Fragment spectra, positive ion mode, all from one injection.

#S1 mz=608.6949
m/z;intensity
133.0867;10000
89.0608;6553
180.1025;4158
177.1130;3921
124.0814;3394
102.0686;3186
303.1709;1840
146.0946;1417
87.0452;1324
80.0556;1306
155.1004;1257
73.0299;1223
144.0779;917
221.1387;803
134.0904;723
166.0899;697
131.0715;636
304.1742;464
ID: Low-mass fragments fit 89.0608 C4H9O2+, 87.0452 C4H7O2+, 73.0299 C3H5O2+. Formula: undetermined. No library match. Retention 5.0 min.

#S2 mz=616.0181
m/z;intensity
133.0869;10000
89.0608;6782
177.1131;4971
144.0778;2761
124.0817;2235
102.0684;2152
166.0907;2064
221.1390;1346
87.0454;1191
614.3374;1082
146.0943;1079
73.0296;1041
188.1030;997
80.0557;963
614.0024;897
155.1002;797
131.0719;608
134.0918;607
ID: Low-mass fragments fit 131.0719 C6H11O3+, 89.0608 C4H9O2+, 87.0454 C4H7O2+, 73.0296 C3H5O2+. Formula: undetermined. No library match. Retention 5.0 min.

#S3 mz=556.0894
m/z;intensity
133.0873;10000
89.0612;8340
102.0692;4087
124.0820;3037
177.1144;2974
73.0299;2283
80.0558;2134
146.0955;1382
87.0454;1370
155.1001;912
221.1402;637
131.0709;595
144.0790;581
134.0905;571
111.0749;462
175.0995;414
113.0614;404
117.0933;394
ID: Low-mass fragments fit 133.0873 C6H13O3+, 89.0612 C4H9O2+, 87.0454 C4H7O2+, 73.0299 C3H5O2+. Formula: undetermined. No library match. Retention 5.2 min.

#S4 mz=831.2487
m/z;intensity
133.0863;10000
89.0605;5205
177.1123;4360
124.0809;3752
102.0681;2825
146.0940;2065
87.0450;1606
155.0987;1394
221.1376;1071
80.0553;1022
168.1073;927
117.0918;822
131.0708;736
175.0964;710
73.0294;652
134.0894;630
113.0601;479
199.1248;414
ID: Low-mass fragments fit 89.0605 C4H9O2+, 87.0450 C4H7O2+, 73.0294 C3H5O2+. Formula: undetermined. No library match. Retention 5.5 min.

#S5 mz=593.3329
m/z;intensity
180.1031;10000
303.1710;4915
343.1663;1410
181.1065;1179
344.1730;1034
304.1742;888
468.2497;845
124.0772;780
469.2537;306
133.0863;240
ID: [M+H]+ of C33H44N4O6; best candidate, uncertain: Urobilinogen, CCC1=C(C)C(Cc2[nH]c(Cc3[nH]c(CC4NC(=O)C(C)=C4CC)c(C)c3CCC(=O)O)c(CCC(=O)O)c2C)NC1=O. Retention 5.8 min.
Peaks:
  124.0772 C7H10NO+
  180.1031 C10H14NO2+
  344.1730 C14H24N4O6+•
Candidates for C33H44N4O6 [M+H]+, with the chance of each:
  Urobilinogen, CCC1=C(C)C(Cc2[nH]c(Cc3[nH]c(CC4NC(=O)C(C)=C4CC)c(C)c3CCC(=O)O)c(CCC(=O)O)c2C)NC1=O 0.69
  CCC1=C(C)C(Cc2[nH]c(Cc3[nH]c(CC4NC(=O)C(CC)=C4C)c(C)c3CCC(=O)O)c(CCC(=O)O)c2C)NC1=O 0.06
  not listed 0.25

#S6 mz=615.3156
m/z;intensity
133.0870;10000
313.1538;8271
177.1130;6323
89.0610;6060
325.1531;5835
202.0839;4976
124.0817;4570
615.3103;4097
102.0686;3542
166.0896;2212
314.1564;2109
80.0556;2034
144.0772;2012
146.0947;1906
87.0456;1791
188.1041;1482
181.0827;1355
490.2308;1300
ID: [M+Na]+ of C33H44N4O6; best candidate, uncertain: Urobilinogen, CCC1=C(C)C(Cc2[nH]c(Cc3[nH]c(CC4NC(=O)C(C)=C4CC)c(C)c3CCC(=O)O)c(CCC(=O)O)c2C)NC1=O. Retention 5.8 min.
Peaks:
  87.0456 C4H7O2+
  144.0772 C5H10N3O2+
  181.0827 C5H13N2O5+
  188.1041 C7H14N3O3+
  202.0839 C7H12N3O4+
Candidates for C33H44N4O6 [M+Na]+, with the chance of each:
  Urobilinogen, CCC1=C(C)C(Cc2[nH]c(Cc3[nH]c(CC4NC(=O)C(C)=C4CC)c(C)c3CCC(=O)O)c(CCC(=O)O)c2C)NC1=O 0.52
  CCC1=C(C)C(Cc2[nH]c(Cc3[nH]c(CC4NC(=O)C(CC)=C4C)c(C)c3CCC(=O)O)c(CCC(=O)O)c2C)NC1=O 0.10
  not listed 0.38

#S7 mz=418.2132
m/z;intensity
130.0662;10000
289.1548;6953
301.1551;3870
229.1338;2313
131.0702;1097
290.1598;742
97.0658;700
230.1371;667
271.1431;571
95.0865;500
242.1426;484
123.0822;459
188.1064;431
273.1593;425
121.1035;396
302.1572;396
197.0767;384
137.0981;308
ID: Low-mass fragments fit 130.0662 C9H8N+, 95.0865 C7H11+. Formula: undetermined. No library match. Retention 6.0 min.

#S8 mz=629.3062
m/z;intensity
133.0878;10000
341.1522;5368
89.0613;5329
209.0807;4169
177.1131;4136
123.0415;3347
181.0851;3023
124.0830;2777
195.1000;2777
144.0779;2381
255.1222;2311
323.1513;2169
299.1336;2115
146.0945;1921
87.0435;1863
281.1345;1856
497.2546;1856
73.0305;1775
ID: Low-mass fragments fit 133.0878 C6H13O3+, 89.0613 C4H9O2+. Formula: undetermined. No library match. Retention 6.0 min.

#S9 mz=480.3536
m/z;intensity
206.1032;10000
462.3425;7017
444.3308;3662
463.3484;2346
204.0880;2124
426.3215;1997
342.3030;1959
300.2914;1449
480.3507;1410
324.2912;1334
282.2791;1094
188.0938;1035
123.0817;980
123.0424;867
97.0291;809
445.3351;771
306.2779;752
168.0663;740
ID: Likely formula C24H49NO8 ([M+H]+, ion C24H50NO8+). Retention 6.3 min.

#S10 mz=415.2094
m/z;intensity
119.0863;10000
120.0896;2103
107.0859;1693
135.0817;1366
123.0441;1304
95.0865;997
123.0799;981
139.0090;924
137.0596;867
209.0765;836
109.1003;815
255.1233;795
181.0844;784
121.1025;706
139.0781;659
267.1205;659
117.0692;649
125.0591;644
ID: Likely CC(=O)OC1(C)C(OC(=O)C2(C)OC2C)CCC2(C)CC(=O)C(=C(C)C)CC21 (C22H32O6, [M+Na]+). Retention 6.3 min.
Peaks:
  95.0865 C7H11+
  107.0859 C8H11+
  119.0863 C9H11+
  121.1025 C9H13+
  125.0591 C5H10NaO2+
  135.0817 C9H11O+
  181.0844 C8H14NaO3+
Candidates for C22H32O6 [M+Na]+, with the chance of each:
  CC(=O)OC1(C)C(OC(=O)C2(C)OC2C)CCC2(C)CC(=O)C(=C(C)C)CC21 0.81
  not listed 0.19

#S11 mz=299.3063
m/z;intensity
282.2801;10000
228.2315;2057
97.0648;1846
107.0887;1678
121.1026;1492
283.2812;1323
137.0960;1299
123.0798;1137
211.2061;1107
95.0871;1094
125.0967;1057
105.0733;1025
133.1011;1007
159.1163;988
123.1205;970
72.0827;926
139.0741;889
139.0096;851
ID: Tentatively N-(4-aminobutyl)tetradecanamide, CCCCCCCCCCCCCC(=O)NCCCCN or a related isomer (C18H38N2O, [M+H]+). Retention 6.4 min.
Peaks:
  95.0871 C7H11+
  97.0648 C6H9O+
  121.1026 C9H13+
  125.0967 C8H13O+
  211.2061 C14H27O+
  282.2801 C18H36NO+

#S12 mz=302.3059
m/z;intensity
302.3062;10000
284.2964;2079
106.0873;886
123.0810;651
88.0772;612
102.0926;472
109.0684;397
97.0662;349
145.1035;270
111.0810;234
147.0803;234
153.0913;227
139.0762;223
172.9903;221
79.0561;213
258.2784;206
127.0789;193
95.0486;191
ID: Likely formula C18H39NO2 ([M+H]+, ion C18H40NO2+). Retention 6.5 min.
Peaks:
  88.0772 C4H10NO+
  97.0662 C6H9O+
  102.0926 C5H12NO+
  106.0873 C4H12NO2+
  111.0810 C7H11O+
  284.2964 C18H38NO+
  302.3062 C18H40NO2+ (precursor)
Candidates, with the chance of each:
  stearic acid, CCCCCCCCCCCCCCCCCC(=O)O as [M+NH4]+ 0.12
  2,2'-(Tetradecylimino)diethanol, CCCCCCCCCCCCCCN(CCO)CCO as [M+H]+ 0.05
  not listed 0.83

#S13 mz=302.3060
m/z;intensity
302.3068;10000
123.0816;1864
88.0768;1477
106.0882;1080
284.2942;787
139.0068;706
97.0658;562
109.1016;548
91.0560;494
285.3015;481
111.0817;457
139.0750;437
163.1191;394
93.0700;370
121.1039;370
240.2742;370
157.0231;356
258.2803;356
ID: The ion is C18H40NO2+. Retention 6.5 min.

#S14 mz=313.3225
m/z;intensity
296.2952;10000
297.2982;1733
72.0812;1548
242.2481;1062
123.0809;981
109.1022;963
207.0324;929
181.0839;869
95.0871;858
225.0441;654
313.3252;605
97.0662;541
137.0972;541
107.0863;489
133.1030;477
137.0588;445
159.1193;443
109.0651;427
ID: Low-mass fragments fit 109.1022 C8H13+, 97.0662 C6H9O+, 95.0871 C7H11+, 72.0812 C4H10N+. Formula: undetermined. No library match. Retention 6.6 min.

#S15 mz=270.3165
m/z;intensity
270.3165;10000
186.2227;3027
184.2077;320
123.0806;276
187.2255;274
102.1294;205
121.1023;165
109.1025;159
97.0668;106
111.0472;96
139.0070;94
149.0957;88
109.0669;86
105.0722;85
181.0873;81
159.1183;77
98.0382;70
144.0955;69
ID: The ion is C18H40N+. This scan alone may not settle the call. Retention 6.7 min.
Peaks:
  102.1294 C6H16N+
  184.2077 C12H26N+
  186.2227 C12H28N+
  270.3165 C18H40N+ (precursor)

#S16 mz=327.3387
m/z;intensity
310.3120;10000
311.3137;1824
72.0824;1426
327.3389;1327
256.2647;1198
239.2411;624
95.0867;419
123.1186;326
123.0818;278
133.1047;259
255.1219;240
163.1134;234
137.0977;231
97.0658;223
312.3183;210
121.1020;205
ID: Likely formula C20H42N2O ([M+H]+, ion C20H43N2O+). Retention 7.0 min.
Peaks:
  72.0824 C4H10N+
  95.0867 C7H11+
  256.2647 C16H34NO+
  310.3120 C20H40NO+
  327.3389 C20H43N2O+ (precursor)
Candidates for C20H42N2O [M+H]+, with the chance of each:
  palmitoylputrescine, CCCCCCCCCCCCCCCC(=O)NCCCCN 0.30
  N-(2-aminoethyl)octadecanamide, CCCCCCCCCCCCCCCCCC(=O)NCCN 0.04
  not listed 0.66

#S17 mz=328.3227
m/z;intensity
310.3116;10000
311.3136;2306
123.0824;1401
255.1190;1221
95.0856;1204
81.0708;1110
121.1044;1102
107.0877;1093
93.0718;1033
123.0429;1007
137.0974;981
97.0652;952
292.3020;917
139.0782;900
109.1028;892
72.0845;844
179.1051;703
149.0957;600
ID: Ion formula probably C20H42NO2+. Retention 7.1 min.
Peaks:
  81.0708 C6H9+
  95.0856 C7H11+
  97.0652 C6H9O+
  109.1028 C8H13+
  137.0974 C9H13O+
  292.3020 C20H38N+
  310.3116 C20H40NO+

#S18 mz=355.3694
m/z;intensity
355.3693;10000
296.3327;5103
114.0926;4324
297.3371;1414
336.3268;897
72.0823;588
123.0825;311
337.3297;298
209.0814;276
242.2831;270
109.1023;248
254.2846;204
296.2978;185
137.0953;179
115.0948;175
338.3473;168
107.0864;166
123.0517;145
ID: [M+H]+ of C22H46N2O; probably CCCCCCCCCCCCCCCCNCCCCNC(C)=O or a near isomer. Retention 7.2 min.
Peaks:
  72.0823 C4H10N+
  109.1023 C8H13+
  114.0926 C6H12NO+
  296.3327 C20H42N+
  355.3693 C22H47N2O+ (precursor)
Candidates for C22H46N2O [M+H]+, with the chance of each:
  CCCCCCCCCCCCCCCCNCCCCNC(C)=O 0.75
  not listed 0.25

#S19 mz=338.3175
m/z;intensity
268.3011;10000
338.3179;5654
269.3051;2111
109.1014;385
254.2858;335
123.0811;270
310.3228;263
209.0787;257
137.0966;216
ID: Candidate ion formulas, none certain: C20H40N3O+ 0.65. Top candidate: [M+H]+ of C20H39N3O. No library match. Retention 7.8 min.

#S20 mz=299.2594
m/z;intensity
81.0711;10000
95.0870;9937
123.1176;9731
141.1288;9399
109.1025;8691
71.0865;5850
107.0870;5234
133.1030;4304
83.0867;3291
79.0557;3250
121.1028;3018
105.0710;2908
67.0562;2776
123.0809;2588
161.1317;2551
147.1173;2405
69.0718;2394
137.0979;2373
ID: [M+H]+ of C18H34O3; best candidate, uncertain: 10-Oxooctadecanoic acid, CCCCCCCCC(=O)CCCCCCCCC(=O)O. Retention 7.8 min.
Peaks:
  71.0865 C5H11+
  79.0557 C6H7+
  81.0711 C6H9+
  83.0867 C6H11+
  95.0870 C7H11+
  105.0710 C8H9+
  107.0870 C8H11+
  109.1025 C8H13+
  121.1028 C9H13+
  123.1176 C9H15+
  133.1030 C10H13+
  137.0979 C9H13O+
  141.1288 C9H17O+
  147.1173 C11H15+
Candidates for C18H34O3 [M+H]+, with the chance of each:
  10-Oxooctadecanoic acid, CCCCCCCCC(=O)CCCCCCCCC(=O)O 0.65
  not listed 0.35

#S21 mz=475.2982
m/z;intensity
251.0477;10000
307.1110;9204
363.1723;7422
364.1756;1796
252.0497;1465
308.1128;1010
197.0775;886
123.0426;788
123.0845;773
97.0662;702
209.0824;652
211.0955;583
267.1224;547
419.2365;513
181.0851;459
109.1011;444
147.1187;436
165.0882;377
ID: Likely formula C28H43O4P ([M+H]+, ion C28H44O4P+). Class: Organic phosphoric acids and derivatives. Retention 8.3 min.
Peaks:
  97.0662 C6H9O+
  109.1011 C8H13+
  147.1187 C11H15+
  251.0477 C12H12O4P+
  307.1110 C16H20O4P+
  419.2365 C24H36O4P+
Candidates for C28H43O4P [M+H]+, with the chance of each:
  bis(2,4-ditert-butylphenyl) hydrogen phosphate, CC(C)(C)c1ccc(OP(=O)(O)Oc2ccc(C(C)(C)C)cc2C(C)(C)C)c(C(C)(C)C)c1 0.30
  bis(2,6-ditert-butylphenyl) hydrogen phosphate, CC(C)(C)c1cccc(C(C)(C)C)c1OP(=O)(O)Oc1c(C(C)(C)C)cccc1C(C)(C)C 0.07
  CC(C)(C)CC(C)(C)c1ccc(OP(=O)(O)Oc2ccc(C(C)(C)CC(C)(C)C)cc2)cc1 0.04
  bis(3,5-ditert-butylphenyl) hydrogen phosphate, CC(C)(C)c1cc(OP(=O)(O)Oc2cc(C(C)(C)C)cc(C(C)(C)C)c2)cc(C(C)(C)C)c1 0.03
  not listed 0.56

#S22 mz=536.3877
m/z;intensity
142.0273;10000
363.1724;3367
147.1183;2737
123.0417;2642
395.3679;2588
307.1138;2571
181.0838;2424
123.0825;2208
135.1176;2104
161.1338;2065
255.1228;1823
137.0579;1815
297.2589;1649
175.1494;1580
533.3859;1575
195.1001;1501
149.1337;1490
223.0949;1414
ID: Ion formula probably C31H55NO4P+. Retention 8.4 min.

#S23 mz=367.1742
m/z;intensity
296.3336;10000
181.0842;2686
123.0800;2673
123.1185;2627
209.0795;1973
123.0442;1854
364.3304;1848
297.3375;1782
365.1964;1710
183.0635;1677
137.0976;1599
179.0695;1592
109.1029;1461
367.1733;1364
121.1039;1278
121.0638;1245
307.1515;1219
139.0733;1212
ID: Ion formula probably C19H27O7+. This spectrum alone may not be enough to confirm it. Retention 8.7 min.

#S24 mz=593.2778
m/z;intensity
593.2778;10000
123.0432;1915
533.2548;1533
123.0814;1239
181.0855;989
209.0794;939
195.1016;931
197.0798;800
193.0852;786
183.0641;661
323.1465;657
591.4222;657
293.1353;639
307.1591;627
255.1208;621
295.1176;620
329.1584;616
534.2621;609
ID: Formula: undetermined. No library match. Retention 8.7 min.

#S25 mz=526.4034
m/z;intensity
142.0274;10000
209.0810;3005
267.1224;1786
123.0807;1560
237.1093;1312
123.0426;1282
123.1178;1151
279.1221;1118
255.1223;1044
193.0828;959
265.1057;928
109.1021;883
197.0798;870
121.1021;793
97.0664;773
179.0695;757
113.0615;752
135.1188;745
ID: Low-mass fragments fit 135.1188 C10H15+, 123.1178 C9H15+, 121.1021 C9H13+, 113.0615 C6H9O2+, 109.1021 C8H13+, 97.0664 C6H9O+. Formula: undetermined. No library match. Retention 8.8 min.

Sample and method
Study organism: Homo sapiens
MS platform: maXis
Method: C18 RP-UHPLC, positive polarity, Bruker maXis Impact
Extract: ethanol
Dataset: CIAO C18-LC-MS/MS Positive Polarity
Repository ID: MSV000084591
